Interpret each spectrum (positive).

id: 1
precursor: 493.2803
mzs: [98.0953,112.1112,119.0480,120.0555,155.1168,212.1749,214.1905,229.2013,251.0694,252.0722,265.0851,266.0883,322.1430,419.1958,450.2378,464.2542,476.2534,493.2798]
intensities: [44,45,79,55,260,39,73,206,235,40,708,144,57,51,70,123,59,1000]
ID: Tentatively O=C1C2c3cc(ccc3OC2c2ccc(O)cc2)C2CC(O)=NCCCN1CCCCNCCCN2 or a related isomer (C28H36N4O4, [M+H]+). (p = 0.51). Eluted at 180 s.
Possible structures for C28H36N4O4 [M+H]+ (probability): O=C1C2c3cc(ccc3OC2c2ccc(O)cc2)C2CC(O)=NCCCN1CCCCNCCCN2, p=35% | O=C1CC2NCCCNCCCCN(CCCN1)C(=O)C=Cc1ccc(O)c(c1)Oc1ccc2cc1, p=12% | O=C1CC2NCCCNCCCCN(CCCN1)C(=O)C1c3c(cccc32)OC1c1ccc(O)cc1, p=11% | O=C1CC2NCCCCNCCCN(CCCN1)C(=O)C1c3cc2ccc3OC1c1ccc(O)cc1, p=6% | none of these, p=36%
Peak formulas, by exact mass: 98.0953 = C6H12N+ | 112.1112 = C7H14N+ | 119.0480 = C8H7O+ | 120.0555 = C6H6N3+ | 155.1168 = C8H15N2O+ | 212.1749 = C11H22N3O+ | 214.1905 = C11H24N3O+ | 229.2013 = C11H25N4O+ | 251.0694 = C16H11O3+ | 265.0851 = C17H13O3+ | 322.1430 = C20H20NO3+ | 419.1958 = C25H27N2O4+ | 450.2378 = C26H32N3O4+ | 464.2542 = C27H34N3O4+ | 476.2534 = C28H34N3O4+ | 493.2798 = C28H37N4O4+ precursor

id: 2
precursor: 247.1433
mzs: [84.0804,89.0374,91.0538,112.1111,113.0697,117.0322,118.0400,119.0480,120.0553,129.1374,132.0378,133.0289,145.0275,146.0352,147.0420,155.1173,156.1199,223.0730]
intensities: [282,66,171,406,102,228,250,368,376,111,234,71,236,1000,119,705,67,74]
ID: Candidate ion formulas, none certain: C14H19N2O2+ (score 0.75, explains 77%). Under C14H19N2O2+: main product ions: 155.1173 C8H15N2O+, 145.0275 C9H5O2+, 119.0480 C8H7O+, 117.0322 C8H5O+, 113.0697 C5H9N2O+, 112.1111 C7H14N+, 91.0538 C7H7+, 89.0374 C7H5+, 84.0804 C5H10N+. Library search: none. Eluted at 180 s.

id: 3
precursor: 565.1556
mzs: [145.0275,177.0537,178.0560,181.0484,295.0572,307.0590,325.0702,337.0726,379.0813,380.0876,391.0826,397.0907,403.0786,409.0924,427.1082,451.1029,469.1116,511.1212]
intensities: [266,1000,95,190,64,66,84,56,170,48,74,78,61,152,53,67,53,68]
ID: C26H29O14+; most likely C26H28O14 as [M+H]+. No structure assigned. (p = 0.87). Eluted at 181 s.
Peak formulas, by exact mass: 145.0275 = C9H5O2+ | 177.0537 = C10H9O3+ | 181.0484 = C9H9O4+ | 295.0572 = C17H11O5+ | 307.0590 = C18H11O5+ | 325.0702 = C18H13O6+ | 337.0726 = C12H17O11+ | 391.0826 = C15H19O12+ | 397.0907 = C21H17O8+ | 403.0786 = C23H15O7+ | 427.1082 = C15H23O14+ | 469.1116 = C24H21O10+ | 511.1212 = C26H23O11+

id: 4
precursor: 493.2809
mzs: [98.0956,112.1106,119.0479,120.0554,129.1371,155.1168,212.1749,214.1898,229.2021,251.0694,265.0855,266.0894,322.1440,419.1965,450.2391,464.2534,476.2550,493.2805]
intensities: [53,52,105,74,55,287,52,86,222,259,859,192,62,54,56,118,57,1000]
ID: Tentatively O=C1C2c3cc(ccc3OC2c2ccc(O)cc2)C2CC(O)=NCCCN1CCCCNCCCN2 or a related isomer (C28H36N4O4, [M+H]+). (p = 0.51). Eluted at 181 s.
Possible structures for C28H36N4O4 [M+H]+ (probability): O=C1C2c3cc(ccc3OC2c2ccc(O)cc2)C2CC(O)=NCCCN1CCCCNCCCN2, p=35% | O=C1CC2NCCCNCCCCN(CCCN1)C(=O)C=Cc1ccc(O)c(c1)Oc1ccc2cc1, p=12% | O=C1CC2NCCCNCCCCN(CCCN1)C(=O)C1c3c(cccc32)OC1c1ccc(O)cc1, p=11% | O=C1CC2NCCCCNCCCN(CCCN1)C(=O)C1c3cc2ccc3OC1c1ccc(O)cc1, p=6% | none of these, p=36%
Peak formulas, by exact mass: 98.0956 = C6H12N+ | 112.1106 = C7H14N+ | 119.0479 = C8H7O+ | 120.0554 = C6H6N3+ | 129.1371 = C7H17N2+ | 155.1168 = C8H15N2O+ | 212.1749 = C11H22N3O+ | 214.1898 = C11H24N3O+ | 251.0694 = C16H11O3+ | 265.0855 = C17H13O3+ | 419.1965 = C25H27N2O4+ | 464.2534 = C27H34N3O4+ | 493.2805 = C28H37N4O4+ precursor

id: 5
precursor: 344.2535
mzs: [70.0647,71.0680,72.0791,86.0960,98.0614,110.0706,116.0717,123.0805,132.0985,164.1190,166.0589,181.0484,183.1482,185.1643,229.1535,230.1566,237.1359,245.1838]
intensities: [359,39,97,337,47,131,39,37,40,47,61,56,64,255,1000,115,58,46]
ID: Best ion formula, uncertain: C17H34N3O4+. A better scan would help confirm this. (p = 0.71). Eluted at 185 s.
Possible structures for C17H33N3O4 [M+H]+ (probability): Leu-Val-Ile, CCC(C)C(NC(=O)C(NC(=O)C(N)CC(C)C)C(C)C)C(=O)O, p=6% | Val-Ile-Leu, CCC(C)C(NC(=O)C(N)C(C)C)C(=O)NC(CC(C)C)C(=O)O, p=3% | Val-Ile-Ile, CCC(C)C(NC(=O)C(NC(=O)C(N)C(C)C)C(C)CC)C(=O)O, p=3% | Ile-Val-Ile, CCC(C)C(N)C(=O)NC(C(=O)NC(C(=O)O)C(C)CC)C(C)C, p=3% | none of these, p=85%
Peak formulas, by exact mass: 70.0647 = C4H8N+ | 86.0960 = C5H12N+ | 110.0706 = C5H8N3+ | 181.0484 = C9H9O4+ | 183.1482 = C10H19N2O+ | 185.1643 = C10H21N2O+ | 229.1535 = C11H21N2O3+ | 245.1838 = C12H25N2O3+

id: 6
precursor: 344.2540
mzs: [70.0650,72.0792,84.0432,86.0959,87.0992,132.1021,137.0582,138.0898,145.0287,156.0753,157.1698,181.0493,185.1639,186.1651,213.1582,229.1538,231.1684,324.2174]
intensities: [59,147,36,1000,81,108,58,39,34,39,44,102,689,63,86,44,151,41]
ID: Tentatively Val-Leu-Ile, CCC(C)C(NC(=O)C(CC(C)C)NC(=O)C(N)C(C)C)C(=O)O or a related isomer (C17H33N3O4, [M+H]+). Likely class: Polypeptides. (p = 0.51). Eluted at 189 s.
Possible structures for C17H33N3O4 [M+H]+ (probability): Val-Ile-Ile, CCC(C)C(NC(=O)C(NC(=O)C(N)C(C)C)C(C)CC)C(=O)O, p=6% | Val-Ile-Leu, CCC(C)C(NC(=O)C(N)C(C)C)C(=O)NC(CC(C)C)C(=O)O, p=4% | Val-Leu-Ile, CCC(C)C(NC(=O)C(CC(C)C)NC(=O)C(N)C(C)C)C(=O)O, p=3% | none of these, p=87%
Peak formulas, by exact mass: 70.0650 = C4H8N+ | 86.0959 = C5H12N+ | 132.1021 = C6H14NO2+ | 137.0582 = C8H9O2+ | 157.1698 = C9H21N2+ | 181.0493 = C9H9O4+ | 185.1639 = C10H21N2O+ | 213.1582 = C11H21N2O2+ | 229.1538 = C11H21N2O3+ | 231.1684 = C11H23N2O3+

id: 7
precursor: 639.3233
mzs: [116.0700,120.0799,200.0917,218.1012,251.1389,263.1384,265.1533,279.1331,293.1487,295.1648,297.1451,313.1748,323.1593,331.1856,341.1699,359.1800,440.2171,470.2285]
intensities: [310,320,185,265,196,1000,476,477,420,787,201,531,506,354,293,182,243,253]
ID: Best ion formula, uncertain: C30H47N4O11+. (p = 0.64). Eluted at 198 s.
Possible structures for C30H46N4O11 [M+H]+ (probability): CC(C)CC(NC(=O)C(NCC(=O)C(O)C(O)C(O)CO)C(C)O)C(=O)NC(Cc1ccccc1)C(=O)N1CCCC1C(=O)O (in silico), p=14% | none of these, p=86%
Peak formulas, by exact mass: 116.0700 = C5H10NO2+ | 120.0799 = C8H10N+ | 200.0917 = C9H14NO4+ | 218.1012 = C9H16NO5+ | 251.1389 = C13H19N2O3+ | 263.1384 = C14H19N2O3+ | 265.1533 = C14H21N2O3+ | 279.1331 = C14H19N2O4+ | 293.1487 = C15H21N2O4+ | 295.1648 = C15H23N2O4+ | 313.1748 = C15H25N2O5+ | 323.1593 = C16H23N2O5+ | 331.1856 = C15H27N2O6+ | 341.1699 = C16H25N2O6+ | 359.1800 = C16H27N2O7+ | 440.2171 = C26H32O6+• | 470.2285 = C27H34O7+•

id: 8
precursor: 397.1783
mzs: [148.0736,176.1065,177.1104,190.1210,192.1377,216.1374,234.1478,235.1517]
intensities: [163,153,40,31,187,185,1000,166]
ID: Best ion formula, uncertain: C19H29N2O5S+. (p = 0.56). Eluted at 216 s.
Peak formulas, by exact mass: 176.1065 = C11H14NO+ | 192.1377 = C12H18NO+ | 216.1374 = C14H18NO+ | 234.1478 = C14H20NO2+

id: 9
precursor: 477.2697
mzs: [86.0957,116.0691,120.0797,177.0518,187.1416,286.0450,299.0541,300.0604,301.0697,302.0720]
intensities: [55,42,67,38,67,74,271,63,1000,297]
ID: Best ion formula, uncertain: C24H37N4O6+. A better scan would help confirm this. Some main peaks are unassigned, so the spectrum may be mixed. Eluted at 218 s.

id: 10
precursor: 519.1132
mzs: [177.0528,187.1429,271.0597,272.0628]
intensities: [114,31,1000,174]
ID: [M+H]+ of C24H22O13; probably Malonylgenistin, O=C(O)CC(=O)OCC1OC(Oc2cc(O)c3c(=O)c(-c4ccc(O)cc4)coc3c2)C(O)C(O)C1O or a near isomer. (p = 0.74). Eluted at 221 s.
Possible structures (probability): Malonylgenistin, O=C(O)CC(=O)OCC1OC(Oc2cc(O)c3c(=O)c(-c4ccc(O)cc4)coc3c2)C(O)C(O)C1O as [M+H]+, p=6% | Pelargonidin 3-O-(6-O-malonyl-glucoside), O=C(O)CC(=O)OCC1OC(Oc2cc3c(O)cc(O)cc3[o+]c2-c2ccc(O)cc2)C(O)C(O)C1O as [M]+, p=4% | none of these, p=90%
Peak formulas, by exact mass: 177.0528 = C10H9O3+ | 271.0597 = C15H11O5+

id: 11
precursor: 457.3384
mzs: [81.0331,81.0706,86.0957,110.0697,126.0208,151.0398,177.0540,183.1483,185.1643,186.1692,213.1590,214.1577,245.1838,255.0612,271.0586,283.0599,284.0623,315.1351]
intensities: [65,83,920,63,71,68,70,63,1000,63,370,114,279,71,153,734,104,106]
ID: C23H45N4O5+; most likely C23H44N4O5 as [M+H]+. No structure assigned. A better scan would help confirm this. (p = 0.89). Eluted at 222 s.
Peak formulas, by exact mass: 81.0331 = C5H5O+ | 86.0957 = C5H12N+ | 110.0697 = C5H8N3+ | 177.0540 = C10H9O3+ | 183.1483 = C10H19N2O+ | 185.1643 = C10H21N2O+ | 213.1590 = C11H21N2O2+ | 214.1577 = C15H20N+ | 245.1838 = C12H25N2O3+

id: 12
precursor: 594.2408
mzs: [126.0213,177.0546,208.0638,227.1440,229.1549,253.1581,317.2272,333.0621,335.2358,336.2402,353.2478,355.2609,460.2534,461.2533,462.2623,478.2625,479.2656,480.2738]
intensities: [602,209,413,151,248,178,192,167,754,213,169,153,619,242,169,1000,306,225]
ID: C26H44NO10S2+; most likely C26H43NO10S2 as [M+H]+. No structure assigned. Likely class: Steroids and steroid derivatives. (p = 0.83). Eluted at 229 s.
Possible structures for C26H43NO10S2 [M+H]+ (probability): CC(CCC(=O)NCCS(=O)(=O)O)C1CCC2C3C(=O)CC4CC(OS(=O)(=O)O)CCC4(C)C3CC(O)C12C (in silico), p=4% | CC(CCC(=O)NCCS(=O)(=O)O)C1CCC2C3C(OS(=O)(=O)O)CC4CC(=O)CCC4(C)C3CC(O)C12C (in silico), p=3% | CC(CCC(=O)NCCS(=O)(=O)O)C1CCC2C3C(O)CC4CC(=O)CCC4(C)C3CC(OS(=O)(=O)O)C12C (in silico), p=3% | none of these, p=90%
Peak formulas, by exact mass: 126.0213 = C2H8NO3S+ | 177.0546 = C10H9O3+ | 208.0638 = C7H14NO4S+ | 227.1440 = C13H23OS+ | 253.1581 = C18H21O+ | 317.2272 = C21H33S+ | 333.0621 = C13H17O8S+ | 335.2358 = C24H31O+ | 353.2478 = C21H37O2S+ | 355.2609 = C24H35O2+ | 461.2533 = C23H41O7S+

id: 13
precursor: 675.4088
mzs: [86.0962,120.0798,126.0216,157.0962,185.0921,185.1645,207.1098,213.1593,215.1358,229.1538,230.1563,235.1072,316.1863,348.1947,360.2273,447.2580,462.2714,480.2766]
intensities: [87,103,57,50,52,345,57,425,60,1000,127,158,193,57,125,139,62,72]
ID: Best ion formula, uncertain: C34H55N6O8+. A better scan would help confirm this. (p = 0.74). Eluted at 230 s.
Peak formulas, by exact mass: 86.0962 = C5H12N+ | 120.0798 = C8H10N+ | 157.0962 = C7H13N2O2+ | 185.0921 = C8H13N2O3+ | 185.1645 = C10H21N2O+ | 213.1593 = C11H21N2O2+ | 229.1538 = C11H21N2O3+ | 235.1072 = C12H15N2O3+ | 348.1947 = C23H26NO2+ | 360.2273 = C20H30N3O3+ | 447.2580 = C23H35N4O5+ | 480.2766 = C23H38N5O6+

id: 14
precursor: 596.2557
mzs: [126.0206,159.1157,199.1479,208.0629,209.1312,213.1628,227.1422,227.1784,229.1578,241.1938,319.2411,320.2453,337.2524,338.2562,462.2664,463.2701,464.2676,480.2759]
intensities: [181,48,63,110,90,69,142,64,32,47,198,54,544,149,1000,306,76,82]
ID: Tentatively 3-Sulfocholyltaurine, CC(CCC(=O)NCCS(=O)(=O)O)C1CCC2C3C(O)CC4CC(OS(=O)(=O)O)CCC4(C)C3CC(O)C12C or a related isomer (C26H45NO10S2, [M+H]+). Likely class: Steroids and steroid derivatives. (p = 0.53). Eluted at 235 s.
Possible structures for C26H45NO10S2 [M+H]+ (probability): 3-Sulfocholyltaurine, CC(CCC(=O)NCCS(=O)(=O)O)C1CCC2C3C(O)CC4CC(OS(=O)(=O)O)CCC4(C)C3CC(O)C12C, p=40% | CC(CCC(=O)NCCS(=O)(=O)O)C1CCC2C3C(OS(=O)(=O)O)CC4CC(O)CCC4(C)C3CC(O)C12C, p=13% | CC(CCC(=O)NCCS(=O)(=O)O)C1CCC2C3C(OS(=O)(=O)O)C(O)C4CC(O)CCC4(C)C3CCC12C, p=6% | none of these, p=41%
Peak formulas, by exact mass: 126.0206 = C2H8NO3S+ | 159.1157 = C12H15+ | 199.1479 = C15H19+ | 208.0629 = C7H14NO4S+ | 209.1312 = C16H17+ | 213.1628 = C16H21+ | 227.1422 = C16H19O+ | 227.1784 = C17H23+ | 241.1938 = C18H25+ | 319.2411 = C24H31+ | 464.2676 = C22H42NO7S+

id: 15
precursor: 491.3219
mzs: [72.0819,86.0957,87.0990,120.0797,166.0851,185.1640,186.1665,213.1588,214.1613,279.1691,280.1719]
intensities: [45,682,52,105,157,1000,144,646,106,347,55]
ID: Tentatively CC(C)CC(N)C(=O)NC(CC(C)C)C(=O)NC(C(=O)NC(Cc1ccccc1)C(=O)O)C(C)C or a related isomer (C26H42N4O5, [M+H]+). Likely class: Polypeptides. (p = 0.53). Eluted at 236 s.
Peak formulas, by exact mass: 86.0957 = C5H12N+ | 120.0797 = C8H10N+ | 166.0851 = C9H12NO2+ | 185.1640 = C10H21N2O+ | 213.1588 = C11H21N2O2+ | 279.1691 = C15H23N2O3+

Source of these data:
Source: Mus musculus
MS platform: maXis
Study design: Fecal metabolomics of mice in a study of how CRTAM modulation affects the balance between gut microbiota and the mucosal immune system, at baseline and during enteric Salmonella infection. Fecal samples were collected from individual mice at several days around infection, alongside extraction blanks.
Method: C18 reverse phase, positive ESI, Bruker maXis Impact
Extract: 50% methanol
Treatment: Salmonella infection
Material: feces
Time: day 0
Health: healthy
Sex: male
Data set: SEED - Mouse Fecal Samples
